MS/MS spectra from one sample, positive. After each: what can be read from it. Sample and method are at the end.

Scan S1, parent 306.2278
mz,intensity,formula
116.0708,100,
70.0655,72,
114.0552,59,
188.0710,39,
96.0444,32,
206.0815,32,
101.0597,25,C5H9O2+
207.1380,22,C13H19O2+
55.0547,20,C4H7+
83.0491,18,C5H7O+
81.0335,18,C5H5O+
166.1225,18,C10H16NO+
86.0964,17,
225.1483,16,C13H21O3+
Result: Tentative composition C15H32NO5+. This scan alone may not settle the call. Eluted at 1.7 min.

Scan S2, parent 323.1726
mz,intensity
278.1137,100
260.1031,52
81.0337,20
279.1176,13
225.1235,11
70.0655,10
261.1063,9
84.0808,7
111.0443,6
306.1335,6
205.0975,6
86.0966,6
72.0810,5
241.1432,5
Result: Low-mass fragments fit 111.0443 C6H7O2+, 86.0966 C5H12N+, 84.0808 C5H10N+, 81.0337 C5H5O+, 72.0810 C4H10N+, 70.0655 C4H8N+. Formula: undetermined. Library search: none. Eluted at 1.7 min.

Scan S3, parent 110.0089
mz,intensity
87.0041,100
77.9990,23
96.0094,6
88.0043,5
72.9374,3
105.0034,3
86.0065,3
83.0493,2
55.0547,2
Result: Reads as magnesium adduct ion (MgC3H4NO2+). Eluted at 1.7 min.

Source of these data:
Organism: Homo sapiens
Mass spectrometer: Q Exactive
Study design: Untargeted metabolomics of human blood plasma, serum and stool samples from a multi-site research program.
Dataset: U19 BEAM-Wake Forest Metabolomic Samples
